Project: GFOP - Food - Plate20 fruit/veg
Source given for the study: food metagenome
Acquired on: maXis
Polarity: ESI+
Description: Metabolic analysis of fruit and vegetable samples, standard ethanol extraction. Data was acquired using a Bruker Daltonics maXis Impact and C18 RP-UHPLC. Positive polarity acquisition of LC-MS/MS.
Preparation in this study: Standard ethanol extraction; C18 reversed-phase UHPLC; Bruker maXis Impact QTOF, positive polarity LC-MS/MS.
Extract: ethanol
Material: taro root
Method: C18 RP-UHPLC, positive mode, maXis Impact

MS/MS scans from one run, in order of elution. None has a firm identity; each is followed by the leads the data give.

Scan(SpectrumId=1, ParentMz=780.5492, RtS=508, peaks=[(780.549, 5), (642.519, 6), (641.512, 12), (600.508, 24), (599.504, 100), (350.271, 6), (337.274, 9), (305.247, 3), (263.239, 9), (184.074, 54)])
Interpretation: Ion C44H79NO8P+, likely [M+H]+ of C44H78NO8P; structure open. Likely class: Glycerophospholipids. Estimated probability 0.87.
Ranked candidates for C44H78NO8P [M+H]+: PE-NMe(18:2(9Z,12Z)/20:3(5Z,8Z,11Z)), CCCCCC=CCC=CCCCCCCCC(=O)OCC(COP(=O)(O)OCCNC)OC(=O)CCCC=CCC=CCC=CCCCCCCCC 0.23; PE-NMe(20:3(8Z,11Z,14Z)/18:2(9Z,12Z)), CCCCCC=CCC=CCC=CCCCCCCC(=O)OCC(COP(=O)(O)OCCNC)OC(=O)CCCCCCCC=CCC=CCCCCC 0.16; other 0.61
Peak formulas, by exact mass: 184.074 = C5H15NO4P+; 263.239 = C18H31O+; 337.274 = C21H37O3+; 350.271 = C21H36NO3+; 599.504 = C39H67O4+; 780.549 = precursor

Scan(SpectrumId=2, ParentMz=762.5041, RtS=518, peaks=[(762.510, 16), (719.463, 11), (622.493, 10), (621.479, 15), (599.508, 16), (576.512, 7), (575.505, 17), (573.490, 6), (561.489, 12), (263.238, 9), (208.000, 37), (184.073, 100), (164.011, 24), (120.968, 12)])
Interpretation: Ion formula probably C41H74NNaO8P+. Likely class: Glycerophospholipids. Estimated probability 0.59.
Peak formulas, by exact mass: 208.000 = C3H8NNaO6P+; 263.238 = C18H31O+; 622.493 = C35H70NNaO4P+; 719.463 = C39H69NaO8P+ (loss of C2H5N); 762.510 = precursor

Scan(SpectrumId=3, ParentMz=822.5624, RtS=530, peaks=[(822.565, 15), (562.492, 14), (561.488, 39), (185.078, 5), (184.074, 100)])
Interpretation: Probably PC 38:6;O, C46H80NO9P, as [M+H]+. Estimated probability 0.84.
Peak formulas, by exact mass: 184.074 = C5H15NO4P+; 561.488 = C36H65O4+; 822.565 = precursor

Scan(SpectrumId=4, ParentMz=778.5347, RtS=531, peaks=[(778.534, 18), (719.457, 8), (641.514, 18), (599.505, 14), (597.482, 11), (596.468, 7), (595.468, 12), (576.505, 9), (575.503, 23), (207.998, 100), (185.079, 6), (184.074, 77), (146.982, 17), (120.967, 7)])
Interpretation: Probably PC 34:3, C42H78NO8P, as [M+Na]+. This ion alone may not settle the call. Estimated probability 0.77.
Peak formulas, by exact mass: 146.982 = C2H5NaO4P+; 207.998 = C3H8NNaO6P+; 778.534 = precursor

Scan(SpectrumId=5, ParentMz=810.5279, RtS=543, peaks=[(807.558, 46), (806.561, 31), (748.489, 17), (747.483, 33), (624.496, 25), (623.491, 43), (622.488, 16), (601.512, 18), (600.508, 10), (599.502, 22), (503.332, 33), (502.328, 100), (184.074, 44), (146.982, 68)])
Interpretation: Ion formula probably C42H78NNaO10P+. This ion alone may not settle the call. Estimated probability 0.88.
Peak formulas, by exact mass: 146.982 = C2H5NaO4P+

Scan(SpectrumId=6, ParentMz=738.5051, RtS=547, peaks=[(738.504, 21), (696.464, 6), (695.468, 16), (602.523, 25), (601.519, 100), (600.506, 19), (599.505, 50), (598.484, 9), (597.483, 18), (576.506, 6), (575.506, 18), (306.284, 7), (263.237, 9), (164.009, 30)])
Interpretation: Ion C39H74NNaO8P+, likely [M+Na]+ of C39H74NO8P; structure open. Likely class: Glycerophospholipids. Estimated probability 0.83.
Peak formulas, by exact mass: 164.009 = C2H8NNaO4P+; 599.505 = C37H68NaO4+; 601.519 = C37H70NaO4+; 695.468 = C37H69NaO8P+ (loss of C2H5N); 696.464 = C36H68NNaO8P+ (loss of C3H6); 738.504 = precursor

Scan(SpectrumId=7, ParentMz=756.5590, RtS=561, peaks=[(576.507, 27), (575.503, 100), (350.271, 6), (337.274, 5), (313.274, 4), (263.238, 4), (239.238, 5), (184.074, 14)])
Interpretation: Probably PC 34:3, C42H78NO8P, as [M+H]+. Estimated probability 0.88.
Peak formulas, by exact mass: 184.074 = C5H15NO4P+; 239.238 = C16H31O+; 263.238 = C18H31O+; 337.274 = C21H37O3+; 350.271 = C21H36NO3+; 575.503 = C37H67O4+

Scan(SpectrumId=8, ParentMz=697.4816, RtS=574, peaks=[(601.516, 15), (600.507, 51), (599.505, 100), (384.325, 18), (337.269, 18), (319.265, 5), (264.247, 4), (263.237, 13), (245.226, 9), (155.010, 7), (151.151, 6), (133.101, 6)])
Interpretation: Tentatively the lipid PA 36:4 (C39H69O8P, [M+H]+). Estimated probability 0.51.
Peak formulas, by exact mass: 133.101 = C10H13+; 245.226 = C18H29+; 263.237 = C18H31O+; 319.265 = C21H35O2+; 599.505 = C39H67O4+ (loss of H3PO4)

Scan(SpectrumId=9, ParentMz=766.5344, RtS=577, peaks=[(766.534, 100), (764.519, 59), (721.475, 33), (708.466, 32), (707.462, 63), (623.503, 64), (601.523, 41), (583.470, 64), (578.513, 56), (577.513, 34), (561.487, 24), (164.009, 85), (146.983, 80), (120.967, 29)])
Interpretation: Ion formula probably C41H78NNaO8P+.
Peak formulas, by exact mass: 146.983 = C2H5NaO4P+; 164.009 = C2H8NNaO4P+; 707.462 = C38H69NaO8P+ (loss of C3H9N); 708.466 = C37H68NNaO8P+ (loss of C4H10); 721.475 = C39H71NaO8P+ (loss of C2H7N); 766.534 = precursor

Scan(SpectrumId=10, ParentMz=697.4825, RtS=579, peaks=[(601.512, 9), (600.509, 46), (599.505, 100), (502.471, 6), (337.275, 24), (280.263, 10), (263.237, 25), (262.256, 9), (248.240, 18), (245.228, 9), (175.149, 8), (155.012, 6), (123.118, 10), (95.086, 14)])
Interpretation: Tentatively the lipid PA 36:4 (C39H69O8P, [M+H]+). Estimated probability 0.51.
Peak formulas, by exact mass: 95.086 = C7H11+; 123.118 = C9H15+; 155.012 = C3H8O5P+; 175.149 = C13H19+; 245.228 = C18H29+; 263.237 = C18H31O+; 337.275 = C21H37O3+; 599.505 = C39H67O4+ (loss of H3PO4)

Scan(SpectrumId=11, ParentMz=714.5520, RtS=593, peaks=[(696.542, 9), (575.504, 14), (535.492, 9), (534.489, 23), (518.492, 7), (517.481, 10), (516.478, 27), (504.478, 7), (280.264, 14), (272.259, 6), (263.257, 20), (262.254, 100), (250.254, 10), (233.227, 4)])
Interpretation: Tentatively the lipid HexCer 34:2;O3 (C40H75NO9, [M+H]+). Estimated probability 0.53.
Peak formulas, by exact mass: 233.227 = C17H29+; 250.254 = C17H32N+; 262.254 = C18H32N+; 272.259 = C16H34NO2+; 280.264 = C18H34NO+; 504.478 = C33H62NO2+; 516.478 = C34H62NO2+; 518.492 = C34H64NO2+; 534.489 = C34H64NO3+; 575.504 = C37H67O4+; 696.542 = C40H74NO8+ (loss of H2O)

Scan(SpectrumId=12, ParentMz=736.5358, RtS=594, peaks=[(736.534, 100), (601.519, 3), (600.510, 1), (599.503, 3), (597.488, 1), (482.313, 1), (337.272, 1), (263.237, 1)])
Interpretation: Tentatively the lipid HexCer 34:2;O3 (C40H75NO9, [M+Na]+). This ion alone may not settle the call. Estimated probability 0.92.

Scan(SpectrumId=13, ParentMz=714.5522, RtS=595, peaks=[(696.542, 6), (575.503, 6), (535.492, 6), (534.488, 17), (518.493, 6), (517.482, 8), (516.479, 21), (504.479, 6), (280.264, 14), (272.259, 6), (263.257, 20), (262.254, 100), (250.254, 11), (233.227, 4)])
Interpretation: Tentatively the lipid HexCer 34:2;O3 (C40H75NO9, [M+H]+). Estimated probability 0.53.
Peak formulas, by exact mass: 233.227 = C17H29+; 250.254 = C17H32N+; 262.254 = C18H32N+; 272.259 = C16H34NO2+; 280.264 = C18H34NO+; 504.479 = C33H62NO2+; 516.479 = C34H62NO2+; 518.493 = C34H64NO2+; 534.488 = C34H64NO3+; 575.503 = C37H67O4+; 696.542 = C40H74NO8+ (loss of H2O)

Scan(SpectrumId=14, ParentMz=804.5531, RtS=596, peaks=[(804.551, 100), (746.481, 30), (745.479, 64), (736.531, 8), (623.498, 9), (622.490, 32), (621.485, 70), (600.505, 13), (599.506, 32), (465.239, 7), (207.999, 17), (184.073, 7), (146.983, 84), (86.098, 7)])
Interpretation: Tentatively the lipid PC 36:4 (C44H80NO8P, [M+Na]+). Estimated probability 0.59.
Peak formulas, by exact mass: 86.098 = C5H12N+; 146.983 = C2H5NaO4P+; 207.999 = C3H8NNaO6P+; 745.479 = C41H71NaO8P+ (loss of C3H9N); 804.551 = precursor

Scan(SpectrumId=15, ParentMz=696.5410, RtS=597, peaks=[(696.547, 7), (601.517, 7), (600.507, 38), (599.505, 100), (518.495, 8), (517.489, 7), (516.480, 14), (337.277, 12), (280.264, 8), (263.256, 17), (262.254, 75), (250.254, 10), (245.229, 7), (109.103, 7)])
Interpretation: Tentatively the lipid HexCer 34:3;O2 (C40H73NO8, [M+H]+). Estimated probability 0.60.
Peak formulas, by exact mass: 245.229 = C18H29+; 250.254 = C17H32N+; 262.254 = C18H32N+; 280.264 = C18H34NO+; 516.480 = C34H62NO2+; 518.495 = C34H64NO2+; 599.505 = C39H67O4+ (loss of CH7NO4); 601.517 = C39H69O4+ (loss of CH5NO4); 696.547 = precursor

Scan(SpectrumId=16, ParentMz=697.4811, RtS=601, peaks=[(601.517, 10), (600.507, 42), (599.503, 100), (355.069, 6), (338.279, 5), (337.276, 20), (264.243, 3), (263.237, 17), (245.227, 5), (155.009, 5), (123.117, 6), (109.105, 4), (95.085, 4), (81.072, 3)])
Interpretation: Tentatively the lipid PA 36:4 (C39H69O8P, [M+H]+). Estimated probability 0.52.
Peak formulas, by exact mass: 123.117 = C9H15+; 245.227 = C18H29+; 263.237 = C18H31O+; 337.276 = C21H37O3+; 599.503 = C39H67O4+ (loss of H3PO4); 601.517 = C39H69O4+ (loss of HO4P)

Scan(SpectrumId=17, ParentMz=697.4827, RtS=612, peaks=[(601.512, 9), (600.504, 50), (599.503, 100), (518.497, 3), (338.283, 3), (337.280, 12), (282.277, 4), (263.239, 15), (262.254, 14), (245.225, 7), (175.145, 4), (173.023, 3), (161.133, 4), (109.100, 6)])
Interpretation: Tentatively the lipid PA 36:4 (C39H69O8P, [M+H]+). Estimated probability 0.51.
Peak formulas, by exact mass: 245.225 = C18H29+; 263.239 = C18H31O+; 599.503 = C39H67O4+ (loss of H3PO4)

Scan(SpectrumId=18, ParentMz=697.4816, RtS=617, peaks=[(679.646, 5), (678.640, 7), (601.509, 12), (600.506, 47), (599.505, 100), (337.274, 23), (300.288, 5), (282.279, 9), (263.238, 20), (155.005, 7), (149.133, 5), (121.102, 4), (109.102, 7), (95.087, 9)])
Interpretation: Tentatively the lipid PA 36:4 (C39H69O8P, [M+H]+). Estimated probability 0.51.
Peak formulas, by exact mass: 95.087 = C7H11+; 109.102 = C8H13+; 121.102 = C9H13+; 149.133 = C11H17+; 263.238 = C18H31O+; 337.274 = C21H37O3+; 599.505 = C39H67O4+ (loss of H3PO4)

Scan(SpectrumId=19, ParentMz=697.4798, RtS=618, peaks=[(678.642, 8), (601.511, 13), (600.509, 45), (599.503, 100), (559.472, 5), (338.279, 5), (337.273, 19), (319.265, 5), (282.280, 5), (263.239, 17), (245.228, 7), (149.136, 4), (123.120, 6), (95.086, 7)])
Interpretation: Tentatively the lipid PA 36:4 (C39H69O8P, [M+H]+). Estimated probability 0.51.
Peak formulas, by exact mass: 95.086 = C7H11+; 245.228 = C18H29+; 263.239 = C18H31O+; 319.265 = C21H35O2+; 337.273 = C21H37O3+; 559.472 = C36H63O4+; 599.503 = C39H67O4+ (loss of H3PO4)

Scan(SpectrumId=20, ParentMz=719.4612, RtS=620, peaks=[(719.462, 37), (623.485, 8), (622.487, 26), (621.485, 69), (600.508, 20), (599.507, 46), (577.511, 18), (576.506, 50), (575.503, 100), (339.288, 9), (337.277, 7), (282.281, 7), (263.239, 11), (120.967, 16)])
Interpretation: Ion formula probably C39H69NaO8P+. Estimated probability 0.64.
Peak formulas, by exact mass: 263.239 = C18H31O+; 337.277 = C21H37O3+; 339.288 = C19H40NaO3+; 599.507 = C37H68NaO4+; 621.485 = C39H66NaO4+ (loss of H3PO4); 719.462 = precursor

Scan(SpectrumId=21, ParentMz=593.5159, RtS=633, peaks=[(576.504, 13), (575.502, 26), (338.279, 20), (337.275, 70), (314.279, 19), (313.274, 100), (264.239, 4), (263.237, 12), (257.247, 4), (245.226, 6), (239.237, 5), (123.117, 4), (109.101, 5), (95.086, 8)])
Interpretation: Ion formula probably C37H69O5+.
Peak formulas, by exact mass: 95.086 = C7H11+; 109.101 = C8H13+; 123.117 = C9H15+; 239.237 = C16H31O+; 245.226 = C18H29+; 263.237 = C18H31O+; 313.274 = C19H37O3+; 337.275 = C21H37O3+; 575.502 = C37H67O4+ (loss of H2O)

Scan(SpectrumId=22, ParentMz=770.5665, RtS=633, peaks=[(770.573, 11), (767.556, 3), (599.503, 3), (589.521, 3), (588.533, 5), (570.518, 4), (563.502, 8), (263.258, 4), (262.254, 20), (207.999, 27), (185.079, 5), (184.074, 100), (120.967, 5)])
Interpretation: Ion formula probably C43H81NO8P+. Estimated probability 0.73.
Peak formulas, by exact mass: 184.074 = C5H15NO4P+; 262.254 = C18H32N+; 563.502 = C36H67O4+; 770.573 = precursor

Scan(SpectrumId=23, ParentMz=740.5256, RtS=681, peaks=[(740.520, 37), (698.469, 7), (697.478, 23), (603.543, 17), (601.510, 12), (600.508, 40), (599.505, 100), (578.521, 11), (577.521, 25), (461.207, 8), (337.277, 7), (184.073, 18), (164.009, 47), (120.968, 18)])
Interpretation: Ion formula probably C41H75NO8P+. This ion alone may not settle the call. Estimated probability 0.72.
Peak formulas, by exact mass: 120.968 = C2H2O4P+; 184.073 = C5H15NO4P+; 337.277 = C21H37O3+; 577.521 = C37H69O4+; 599.505 = C39H67O4+; 697.478 = C39H70O8P+ (loss of C2H5N); 740.520 = precursor

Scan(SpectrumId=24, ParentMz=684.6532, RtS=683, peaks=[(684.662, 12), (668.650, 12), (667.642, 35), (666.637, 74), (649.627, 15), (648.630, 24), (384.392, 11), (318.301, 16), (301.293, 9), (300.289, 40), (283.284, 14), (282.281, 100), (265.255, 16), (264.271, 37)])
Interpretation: Tentatively the lipid Cer 42:0;O4 (C42H85NO5, [M+H]+). Estimated probability 0.53.
Peak formulas, by exact mass: 264.271 = C18H34N+; 265.255 = C18H33O+; 282.281 = C18H36NO+; 300.289 = C18H38NO2+; 318.301 = C18H40NO3+; 648.630 = C42H82NO3+ (loss of 2 H2O); 666.637 = C42H84NO4+ (loss of H2O)

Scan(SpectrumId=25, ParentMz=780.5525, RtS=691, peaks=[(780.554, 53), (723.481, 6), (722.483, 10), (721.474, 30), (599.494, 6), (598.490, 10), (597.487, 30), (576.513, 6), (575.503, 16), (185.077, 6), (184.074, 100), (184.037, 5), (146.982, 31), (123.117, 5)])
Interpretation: Ion formula probably C42H80NNaO8P+. Likely class: Glycerophospholipids. Estimated probability 0.62.
Peak formulas, by exact mass: 123.117 = C9H15+; 146.982 = C2H5NaO4P+; 780.554 = precursor

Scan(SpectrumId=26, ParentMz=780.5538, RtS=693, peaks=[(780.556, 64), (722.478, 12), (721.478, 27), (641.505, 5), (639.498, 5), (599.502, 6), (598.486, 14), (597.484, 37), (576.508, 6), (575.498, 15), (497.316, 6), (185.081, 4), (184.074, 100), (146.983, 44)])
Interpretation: Ion formula probably C42H80NNaO8P+. Likely class: Glycerophospholipids. Estimated probability 0.62.
Peak formulas, by exact mass: 146.983 = C2H5NaO4P+; 185.081 = C9H13O4+; 721.478 = C39H71NaO8P+ (loss of C3H9N); 722.478 = C38H70NNaO8P+ (loss of C4H10); 780.556 = precursor

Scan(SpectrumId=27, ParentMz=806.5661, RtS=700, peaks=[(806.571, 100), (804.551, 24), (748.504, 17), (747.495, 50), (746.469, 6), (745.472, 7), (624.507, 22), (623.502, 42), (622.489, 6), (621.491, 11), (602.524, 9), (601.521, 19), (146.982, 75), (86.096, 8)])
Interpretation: Ion formula probably C44H82NNaO8P+. Estimated probability 0.74.
Peak formulas, by exact mass: 86.096 = C5H12N+; 146.982 = C2H5NaO4P+; 624.507 = C35H72NNaO4P+; 747.495 = C41H73NaO8P+ (loss of C3H9N); 748.504 = C41H74NaO8P+•; 806.571 = precursor

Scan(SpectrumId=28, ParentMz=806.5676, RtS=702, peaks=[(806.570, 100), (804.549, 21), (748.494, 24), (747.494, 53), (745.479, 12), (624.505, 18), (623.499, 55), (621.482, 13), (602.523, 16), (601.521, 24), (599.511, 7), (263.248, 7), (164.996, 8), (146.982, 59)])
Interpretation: Ion formula probably C44H82NNaO8P+. Estimated probability 0.74.
Peak formulas, by exact mass: 146.982 = C2H5NaO4P+; 747.494 = C41H73NaO8P+ (loss of C3H9N); 748.494 = C40H72NNaO8P+ (loss of C4H10); 806.570 = precursor

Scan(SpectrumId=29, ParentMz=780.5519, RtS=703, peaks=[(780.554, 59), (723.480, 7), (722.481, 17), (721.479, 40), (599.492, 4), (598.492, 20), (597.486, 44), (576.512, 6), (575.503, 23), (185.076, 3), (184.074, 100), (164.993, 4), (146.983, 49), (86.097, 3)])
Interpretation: Ion formula probably C42H80NNaO8P+. Likely class: Glycerophospholipids. Estimated probability 0.62.
Peak formulas, by exact mass: 146.983 = C2H5NaO4P+; 164.993 = C2H7NaO5P+; 721.479 = C39H71NaO8P+ (loss of C3H9N); 780.554 = precursor
